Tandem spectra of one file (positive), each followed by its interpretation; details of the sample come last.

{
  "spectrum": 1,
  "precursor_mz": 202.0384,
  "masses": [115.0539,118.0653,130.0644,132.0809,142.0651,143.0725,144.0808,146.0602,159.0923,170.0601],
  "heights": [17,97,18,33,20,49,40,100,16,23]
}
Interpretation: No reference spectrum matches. Formula: undetermined. Observed at 56 s.

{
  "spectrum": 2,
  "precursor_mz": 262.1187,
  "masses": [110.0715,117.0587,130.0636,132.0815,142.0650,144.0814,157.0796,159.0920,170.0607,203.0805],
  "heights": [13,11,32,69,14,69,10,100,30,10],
  "assignment": ["C5H8N3+ loss of C8H8O3","","","C9H10N+ loss of C4H6N2O3","C10H8N+ loss of C3H8N2O3","C10H10N+ loss of C3H6N2O3","","C10H11N2+ loss of C3H5NO3","C11H8NO+ loss of C2H8N2O2",""]
}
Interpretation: Likely Trp-gly, NC(Cc1c[nH]c2ccccc12)C(=O)NCC(=O)O or a close isomer (C13H15N3O3, [M+H]+). Class: Carboxylic acids and derivatives. Observed at 62 s.
Candidates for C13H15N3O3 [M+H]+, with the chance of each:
- 87% Trp-gly, NC(Cc1c[nH]c2ccccc12)C(=O)NCC(=O)O
- 13% something else

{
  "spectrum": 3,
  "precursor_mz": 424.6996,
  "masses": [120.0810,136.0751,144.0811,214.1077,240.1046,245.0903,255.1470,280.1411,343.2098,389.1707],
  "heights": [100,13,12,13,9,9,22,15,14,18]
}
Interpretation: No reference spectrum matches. Formula: undetermined. By mass alone: 144.0811 C10H10N+, 120.0810 C8H10N+. Often a marker: 120.0810 (phenylalanine immonium); isomers are possible. Observed at 68 s.

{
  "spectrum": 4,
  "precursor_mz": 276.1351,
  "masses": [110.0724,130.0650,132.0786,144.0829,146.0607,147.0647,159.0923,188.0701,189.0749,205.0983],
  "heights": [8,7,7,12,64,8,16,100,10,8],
  "assignment": ["","C9H8N+ loss of C5H10N2O3","","","C9H8NO+ loss of C5H10N2O2","","C10H11N2+ loss of C4H7NO3","C11H10NO2+ loss of C3H8N2O","","C11H13N2O2+ loss of C3H5NO"]
}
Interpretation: Likely Alanyl-tryptophan, CC(N)C(=O)NC(Cc1c[nH]c2ccccc12)C(=O)O or a close isomer (C14H17N3O3, [M+H]+). Class: Carboxylic acids and derivatives. Observed at 93 s.
Candidates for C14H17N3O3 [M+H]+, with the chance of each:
- 71% Alanyl-tryptophan, CC(N)C(=O)NC(Cc1c[nH]c2ccccc12)C(=O)O
- 29% something else

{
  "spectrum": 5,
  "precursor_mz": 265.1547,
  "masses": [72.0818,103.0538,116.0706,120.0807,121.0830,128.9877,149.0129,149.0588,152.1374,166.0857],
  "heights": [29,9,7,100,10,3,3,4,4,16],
  "assignment": ["C4H10N+ loss of C10H11NO3","C8H7+ loss of C6H14N2O3","C5H10NO2+ loss of C9H11NO","C8H10N+ loss of C6H11NO3","","","","","","C9H12NO2+ loss of C5H9NO"]
}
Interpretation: Likely Phenylalanylvaline, CC(C)C(NC(=O)C(N)Cc1ccccc1)C(=O)O or a close isomer (C14H20N2O3, [M+H]+). Class: Carboxylic acids and derivatives. This scan alone may not settle the call. Observed at 120 s.
Candidates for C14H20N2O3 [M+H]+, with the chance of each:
- 74% Phenylalanylvaline, CC(C)C(NC(=O)C(N)Cc1ccccc1)C(=O)O
- 26% something else

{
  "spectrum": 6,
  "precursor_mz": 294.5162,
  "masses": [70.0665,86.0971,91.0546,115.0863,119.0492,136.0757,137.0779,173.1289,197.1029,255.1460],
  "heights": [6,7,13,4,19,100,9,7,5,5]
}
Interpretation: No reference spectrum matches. Formula: undetermined. By mass alone: 91.0546 C7H7+, 86.0971 C5H12N+. Observed at 128 s.

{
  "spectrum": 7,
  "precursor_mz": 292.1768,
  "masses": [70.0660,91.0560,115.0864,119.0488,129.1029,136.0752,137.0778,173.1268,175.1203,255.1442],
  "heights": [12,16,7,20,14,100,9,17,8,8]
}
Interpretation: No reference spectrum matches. Formula: undetermined. By mass alone: 129.1029 C6H13N2O+, 115.0864 C5H11N2O+. Observed at 135 s.

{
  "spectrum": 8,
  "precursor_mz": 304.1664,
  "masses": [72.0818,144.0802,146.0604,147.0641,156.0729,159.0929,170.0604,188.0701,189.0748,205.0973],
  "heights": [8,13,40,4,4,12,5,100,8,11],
  "assignment": ["C4H10N+","C10H10N+ loss of C6H12N2O3","C9H8NO+ loss of C7H14N2O2","","","C10H11N2+ loss of C6H11NO3","C11H8NO+ loss of C5H14N2O2","C11H10NO2+ loss of C5H12N2O","","C11H13N2O2+ loss of C5H9NO"]
}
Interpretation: [M+H]+ of C16H21N3O3; a weak lead is Val-trp, CC(C)C(N)C(=O)NC(Cc1c[nH]c2ccccc12)C(=O)O or something close to it. Class: Carboxylic acids and derivatives. Observed at 172 s.
Candidates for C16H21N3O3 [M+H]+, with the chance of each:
- 62% Val-trp, CC(C)C(N)C(=O)NC(Cc1c[nH]c2ccccc12)C(=O)O
- 7% 2-(2-aminopentanoylamino)-3-(1H-indol-3-yl)propanoic acid, CCCC(N)C(=O)NC(Cc1c[nH]c2ccccc12)C(=O)O
- 4% tryptophylvaline, CC(C)C(NC(=O)C(N)Cc1c[nH]c2ccccc12)C(=O)O
- 27% something else

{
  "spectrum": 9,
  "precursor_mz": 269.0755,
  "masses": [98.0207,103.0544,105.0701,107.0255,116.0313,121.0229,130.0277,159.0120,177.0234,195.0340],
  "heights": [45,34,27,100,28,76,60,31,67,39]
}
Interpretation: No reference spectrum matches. Formula: undetermined. By mass alone: 103.0544 C8H7+. Observed at 181 s.

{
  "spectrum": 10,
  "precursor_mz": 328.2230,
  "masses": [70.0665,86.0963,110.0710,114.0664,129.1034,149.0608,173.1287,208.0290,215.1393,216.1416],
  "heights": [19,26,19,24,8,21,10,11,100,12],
  "assignment": ["","C5H12N+","C5H8N3+","C4H8N3O+","C6H13N2O+ loss of C10H17NO3","C9H9O2+ loss of C7H21N3O2","C8H17N2O2+ loss of C8H13NO2","","C10H19N2O3+ loss of C6H11NO",""]
}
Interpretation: [M+H]+ of C16H29N3O4; a weak lead is Ile-Pro-Val, CCC(C)C(N)C(=O)N1CCCC1C(=O)NC(C(=O)O)C(C)C or something close to it. Observed at 193 s.
Candidates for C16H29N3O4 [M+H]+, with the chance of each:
- 27% Leu-Pro-Val, CC(C)CC(N)C(=O)N1CCCC1C(=O)NC(C(=O)O)C(C)C
- 23% Ile-Pro-Val, CCC(C)C(N)C(=O)N1CCCC1C(=O)NC(C(=O)O)C(C)C
- 50% something else

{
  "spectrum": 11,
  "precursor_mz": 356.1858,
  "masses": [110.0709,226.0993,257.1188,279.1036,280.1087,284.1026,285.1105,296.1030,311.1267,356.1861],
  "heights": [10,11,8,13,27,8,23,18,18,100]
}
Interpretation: Best ion formula, uncertain: C21H26NO4+. This spectrum alone may not be enough to confirm it. Observed at 202 s.

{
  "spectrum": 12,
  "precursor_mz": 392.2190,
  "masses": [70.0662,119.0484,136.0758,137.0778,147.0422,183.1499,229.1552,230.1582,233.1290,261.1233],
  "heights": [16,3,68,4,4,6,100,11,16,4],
  "assignment": ["C4H8N+","","C8H10NO+","","","C10H19N2O+","C11H21N2O3+ loss of C9H9NO2","","C13H17N2O2+ loss of C7H13NO3","C14H17N2O3+ loss of C6H13NO2"]
}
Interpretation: [M+H]+ of C20H29N3O5; a weak lead is Tyr-Pro-Ile, CCC(C)C(NC(=O)C1CCCN1C(=O)C(N)Cc1ccc(O)cc1)C(=O)O or something close to it. Observed at 204 s.
Candidates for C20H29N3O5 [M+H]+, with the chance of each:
- 18% Tyr-Pro-Ile, CCC(C)C(NC(=O)C1CCCN1C(=O)C(N)Cc1ccc(O)cc1)C(=O)O
- 18% Tyr-Pro-Leu, CC(C)CC(NC(=O)C1CCCN1C(=O)C(N)Cc1ccc(O)cc1)C(=O)O
- 64% something else

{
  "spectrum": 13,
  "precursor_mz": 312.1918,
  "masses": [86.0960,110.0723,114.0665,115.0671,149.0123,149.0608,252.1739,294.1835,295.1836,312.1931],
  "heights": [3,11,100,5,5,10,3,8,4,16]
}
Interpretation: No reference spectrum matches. Ranked ion formulas (unconfirmed): C15H26N3O4+ (score 0.78, explains 49%). The first would be C15H25N3O4 as [M+H]+. Under C15H26N3O4+: peaks explained: 149.0608 C9H9O2+, 114.0665 C4H8N3O+, 110.0723 C5H8N3+. Observed at 205 s.

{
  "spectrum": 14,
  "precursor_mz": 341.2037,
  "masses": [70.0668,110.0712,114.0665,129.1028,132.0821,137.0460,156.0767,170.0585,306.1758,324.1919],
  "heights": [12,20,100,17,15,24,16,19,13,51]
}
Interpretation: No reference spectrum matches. Formula: undetermined. By mass alone: 137.0460 C5H5N4O+, 129.1028 C6H13N2O+, 114.0665 C4H8N3O+, 110.0712 C5H8N3+. Often a marker: 110.0712 (histidine immonium); isomers are possible. Observed at 209 s.

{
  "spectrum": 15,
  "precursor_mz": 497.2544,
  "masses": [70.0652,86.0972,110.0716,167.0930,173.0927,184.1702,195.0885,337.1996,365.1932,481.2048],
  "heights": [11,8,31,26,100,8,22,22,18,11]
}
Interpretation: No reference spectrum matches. Ranked ion formulas (unconfirmed): C22H37N6O5S+ (score 0.08, explains 81%). By mass alone: 173.0927 C7H13N2O3+, 167.0930 C7H11N4O+, 110.0716 C5H8N3+, 70.0652 C4H8N+. Often a marker: 110.0716 (histidine immonium); isomers are possible. Observed at 215 s.

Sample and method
Source given for the study: food metagenome
Mass spectrometer: maXis
Run details: setting: solid material, frozen; method: C18 reverse phase UHPLC, ESI positive, Bruker maXis impact HD; extract: ethanol-water (19:1); material: Salami_dry_or_hard
Title: GFOP - Food - Beverage - Data set 1
Keywords: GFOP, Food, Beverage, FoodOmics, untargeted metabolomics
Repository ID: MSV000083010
